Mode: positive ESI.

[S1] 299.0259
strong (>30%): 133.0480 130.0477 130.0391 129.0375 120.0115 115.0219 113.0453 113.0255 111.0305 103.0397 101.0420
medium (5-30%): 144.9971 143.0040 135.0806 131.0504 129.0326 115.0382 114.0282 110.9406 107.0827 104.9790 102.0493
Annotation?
Tentative formulas, best first: C10H11N4O3S2+ (score 0.62, explains 97%). The first would be C10H10N4O3S2 as [M+H]+. If C10H11N4O3S2+: peaks explained: 144.9971 C5H5O3S+, 130.0391 C7H4N3+, 129.0375 C6H9OS+, 120.0115 C3H6NO2S+, 115.0382 C5H7O3+, 115.0219 C5H7OS+, 103.0397 C4H7O3+. RT 22 s. Energy setting: 20.

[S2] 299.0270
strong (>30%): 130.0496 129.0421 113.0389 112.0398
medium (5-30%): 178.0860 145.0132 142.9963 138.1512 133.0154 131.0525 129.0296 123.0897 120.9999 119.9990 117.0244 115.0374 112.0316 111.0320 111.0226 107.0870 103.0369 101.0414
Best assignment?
Low-mass fragments fit 142.9963 C5H3O5+. RT 22 s. Energy setting: 20.

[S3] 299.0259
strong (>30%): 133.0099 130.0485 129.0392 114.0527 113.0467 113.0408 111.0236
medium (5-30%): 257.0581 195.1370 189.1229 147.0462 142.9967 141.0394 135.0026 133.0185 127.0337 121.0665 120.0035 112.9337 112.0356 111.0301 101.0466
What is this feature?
Low-mass fragments fit 142.9967 C5H3O5+. Tentative formulas, best first: C10H11N4O3S2+ (score 0.50, explains 87%). RT 21 s. Energy setting: 20.

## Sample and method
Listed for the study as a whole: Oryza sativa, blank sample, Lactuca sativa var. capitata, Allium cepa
Instrument: Waters Xevo G2 Q-Tof
This injection: growth med: soil (promix and vermiculite); organism: Allium tuberosum; tissue: leaf, stem
Title: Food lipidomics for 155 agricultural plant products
